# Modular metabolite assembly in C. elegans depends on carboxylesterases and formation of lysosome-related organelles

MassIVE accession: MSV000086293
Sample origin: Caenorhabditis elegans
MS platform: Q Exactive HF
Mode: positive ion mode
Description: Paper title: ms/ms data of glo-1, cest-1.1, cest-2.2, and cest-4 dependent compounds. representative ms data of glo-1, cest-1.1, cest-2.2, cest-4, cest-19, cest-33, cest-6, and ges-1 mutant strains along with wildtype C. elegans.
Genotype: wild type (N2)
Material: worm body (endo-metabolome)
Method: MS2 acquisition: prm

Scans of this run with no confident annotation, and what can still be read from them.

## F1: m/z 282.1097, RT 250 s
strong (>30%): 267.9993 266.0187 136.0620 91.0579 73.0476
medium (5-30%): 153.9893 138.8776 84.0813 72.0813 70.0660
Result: By mass alone: 136.0620 C5H6N5+, 84.0813 C5H10N+, 72.0813 C4H10N+.

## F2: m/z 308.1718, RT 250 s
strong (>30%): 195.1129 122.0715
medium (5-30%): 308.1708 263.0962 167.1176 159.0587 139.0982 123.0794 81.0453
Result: Ranked ion formulas (unconfirmed): C14H22N5O3+, score 0.58. The first would be C14H21N5O3 as [M+H]+. If C14H22N5O3+: fragments: 195.1129 C10H15N2O2+, 167.1176 C9H15N2O+, 139.0982 C6H11N4+, 122.0715 C6H8N3+, 81.0453 C4H5N2+.

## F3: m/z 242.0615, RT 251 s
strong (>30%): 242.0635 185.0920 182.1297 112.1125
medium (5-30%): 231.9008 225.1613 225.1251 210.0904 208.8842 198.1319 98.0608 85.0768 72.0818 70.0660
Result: By mass alone: 98.0608 C5H8NO+, 85.0768 C4H9N2+.

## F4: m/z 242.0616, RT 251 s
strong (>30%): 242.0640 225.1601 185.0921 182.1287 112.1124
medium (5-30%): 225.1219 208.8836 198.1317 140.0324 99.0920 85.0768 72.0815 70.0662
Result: By mass alone: 99.0920 C5H11N2+, 85.0768 C4H9N2+, 72.0815 C4H10N+.

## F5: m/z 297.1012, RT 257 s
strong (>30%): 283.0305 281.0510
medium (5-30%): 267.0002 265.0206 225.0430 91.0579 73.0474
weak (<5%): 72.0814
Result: Reads as siloxane background ion.

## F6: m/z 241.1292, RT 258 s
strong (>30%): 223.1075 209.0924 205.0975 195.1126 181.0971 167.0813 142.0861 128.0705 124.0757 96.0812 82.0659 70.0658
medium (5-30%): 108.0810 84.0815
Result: By mass alone: 124.0757 C7H10NO+, 108.0810 C7H10N+, 96.0812 C6H10N+, 84.0815 C5H10N+, 82.0659 C5H8N+, 70.0658 C4H8N+.

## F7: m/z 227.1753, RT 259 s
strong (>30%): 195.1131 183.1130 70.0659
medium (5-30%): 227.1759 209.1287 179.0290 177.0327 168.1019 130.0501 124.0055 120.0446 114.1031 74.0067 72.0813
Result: Neutral losses: C3H9N to 168.1019. By mass alone: 72.0813 C4H10N+, 70.0659 C4H8N+.

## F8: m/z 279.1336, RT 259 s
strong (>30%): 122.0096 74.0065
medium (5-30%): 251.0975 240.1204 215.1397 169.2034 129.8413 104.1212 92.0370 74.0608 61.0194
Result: Ion formula probably C14H19N2O4+. This scan alone may not settle the call. Some main peaks are unassigned, so the spectrum may be mixed.

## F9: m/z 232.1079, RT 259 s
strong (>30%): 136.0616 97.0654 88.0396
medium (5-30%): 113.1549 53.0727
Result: By mass alone: 97.0654 C6H9O+, 88.0396 C3H6NO2+.

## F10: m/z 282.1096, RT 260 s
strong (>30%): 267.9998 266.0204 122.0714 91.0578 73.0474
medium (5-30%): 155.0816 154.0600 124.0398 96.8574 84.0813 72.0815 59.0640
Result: By mass alone: 155.0816 C7H11N2O2+, 124.0398 C6H6NO2+, 122.0714 C6H8N3+, 84.0813 C5H10N+, 72.0815 C4H10N+.

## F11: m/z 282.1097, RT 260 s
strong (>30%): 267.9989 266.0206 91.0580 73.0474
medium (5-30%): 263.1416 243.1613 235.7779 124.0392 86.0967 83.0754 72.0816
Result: Ion formula probably C12H17N4O2S+. What was isolated is the M+1 isotope of that ion.

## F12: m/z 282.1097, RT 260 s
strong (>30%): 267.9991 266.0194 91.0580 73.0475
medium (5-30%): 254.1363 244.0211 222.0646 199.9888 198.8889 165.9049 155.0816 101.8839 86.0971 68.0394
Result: By mass alone: 155.0816 C7H11N2O2+, 86.0971 C5H12N+.

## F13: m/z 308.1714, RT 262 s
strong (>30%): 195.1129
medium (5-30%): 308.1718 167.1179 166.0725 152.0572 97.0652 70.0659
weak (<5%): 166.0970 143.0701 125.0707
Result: By mass alone: 166.0725 C6H8N5O+, 97.0652 C6H9O+, 70.0659 C4H8N+. Ranked ion formulas (unconfirmed): C14H22N5O3+, score 0.40.

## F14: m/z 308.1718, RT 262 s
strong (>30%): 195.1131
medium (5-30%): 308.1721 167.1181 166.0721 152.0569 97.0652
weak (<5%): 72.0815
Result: Ranked ion formulas (unconfirmed): C14H22N5O3+, score 0.69. The first would be C14H21N5O3 as [M+H]+. If C14H22N5O3+: assigned ions: 195.1131 C10H15N2O2+, 167.1181 C9H15N2O+, 166.0721 C6H8N5O+, 152.0569 C5H6N5O+, 97.0652 C6H9O+, 72.0815 C4H10N+.

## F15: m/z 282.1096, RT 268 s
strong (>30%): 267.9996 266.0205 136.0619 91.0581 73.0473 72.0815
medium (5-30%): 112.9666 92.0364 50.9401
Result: By mass alone: 136.0619 C5H6N5+, 72.0815 C4H10N+.
